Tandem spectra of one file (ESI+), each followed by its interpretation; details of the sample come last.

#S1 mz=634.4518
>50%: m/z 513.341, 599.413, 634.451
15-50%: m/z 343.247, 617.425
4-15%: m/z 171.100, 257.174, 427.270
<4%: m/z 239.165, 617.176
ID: Likely formula C33H60O10 ([M+NH4]+, ion C33H64NO10+). RT = 72 s.
Chance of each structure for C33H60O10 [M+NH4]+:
- CC(C)(CO)COC(=O)CCCCCCCC(=O)OCC(C)(C)COC(=O)CCCCCCCC(=O)OCC(C)(C)CO (in silico) (0.17)
- none of these (0.83)
Fragment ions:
- 257.174 C14H25O4+
- 343.247 C19H35O5+
- 599.413 C33H59O9+
- 617.425 C33H61O10+
- 634.451 C33H64NO10+ (precursor)

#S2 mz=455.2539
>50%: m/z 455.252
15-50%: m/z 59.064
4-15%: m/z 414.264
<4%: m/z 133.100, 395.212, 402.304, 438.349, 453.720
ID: Ion formula C26H35N2O5+; adduct and structure open. Another ion of the same compound would help confirm this. RT = 53 s

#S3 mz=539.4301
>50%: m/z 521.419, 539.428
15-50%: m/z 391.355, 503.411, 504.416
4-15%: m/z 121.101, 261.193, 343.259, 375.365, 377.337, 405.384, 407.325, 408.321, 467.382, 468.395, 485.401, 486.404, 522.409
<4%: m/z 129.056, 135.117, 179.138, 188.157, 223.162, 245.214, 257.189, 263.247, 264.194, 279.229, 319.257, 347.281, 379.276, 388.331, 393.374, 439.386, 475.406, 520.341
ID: Tentative composition C32H59O6+. RT = 79 s.
Chance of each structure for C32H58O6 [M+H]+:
- 13,20-dioxodotriacontanedioic acid, O=C(O)CCCCCCCCCCCC(=O)CCCCCCC(=O)CCCCCCCCCCCC(=O)O (0.13)
- none of these (0.87)
Fragment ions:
- 121.101 C9H13+
- 375.365 C26H47O+
- 468.395 C32H52O2+•
- 485.401 C32H53O3+
- 486.404 C32H54O3+•
- 503.411 C32H55O4+
- 504.416 C32H56O4+•
- 521.419 C32H57O5+
- 539.428 C32H59O6+ (precursor)

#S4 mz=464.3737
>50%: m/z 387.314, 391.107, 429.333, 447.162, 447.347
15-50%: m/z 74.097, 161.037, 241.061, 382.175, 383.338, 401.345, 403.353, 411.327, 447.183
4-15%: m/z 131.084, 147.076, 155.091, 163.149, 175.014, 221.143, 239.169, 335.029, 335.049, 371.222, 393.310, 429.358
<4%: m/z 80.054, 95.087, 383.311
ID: Tentative composition C28H50NO4+. RT = 81 s

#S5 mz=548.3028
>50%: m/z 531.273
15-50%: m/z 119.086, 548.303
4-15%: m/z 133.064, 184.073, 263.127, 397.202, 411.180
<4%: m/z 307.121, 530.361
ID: Likely formula C33H38O6 ([M+NH4]+, ion C33H42NO6+). RT = 117 s.
Fragment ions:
- 119.086 C9H11+
- 133.064 C9H9O+
- 263.127 C15H19O4+
- 397.202 C24H29O5+
- 411.180 C24H27O6+
- 531.273 C33H39O6+
- 548.303 C33H42NO6+ (precursor)

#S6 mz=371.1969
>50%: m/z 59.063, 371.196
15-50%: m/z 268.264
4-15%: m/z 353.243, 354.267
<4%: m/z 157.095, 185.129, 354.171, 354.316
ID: Ion formula C21H27N2O4+; adduct and structure open. Another ion of the same compound would help confirm this. Some main peaks are unassigned, so the spectrum may be mixed. RT = 63 s

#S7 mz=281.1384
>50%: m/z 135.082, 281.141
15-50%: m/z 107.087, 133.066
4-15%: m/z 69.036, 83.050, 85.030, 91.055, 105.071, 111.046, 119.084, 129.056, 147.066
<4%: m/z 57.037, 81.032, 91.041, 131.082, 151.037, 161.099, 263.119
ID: Tentative composition C15H21O5+. This spectrum alone may not be enough to confirm it. RT = 42 s

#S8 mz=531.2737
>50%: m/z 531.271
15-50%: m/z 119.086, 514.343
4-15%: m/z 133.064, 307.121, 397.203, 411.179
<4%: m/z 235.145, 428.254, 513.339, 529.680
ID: Tentative composition C33H39O6+. Another ion of the same compound would help confirm this. RT = 120 s

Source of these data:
Organism or sample type: Homo sapiens
Method: positive mode
Clinical group: control (non-SIDS death)
Material: postmortem serum
Dataset: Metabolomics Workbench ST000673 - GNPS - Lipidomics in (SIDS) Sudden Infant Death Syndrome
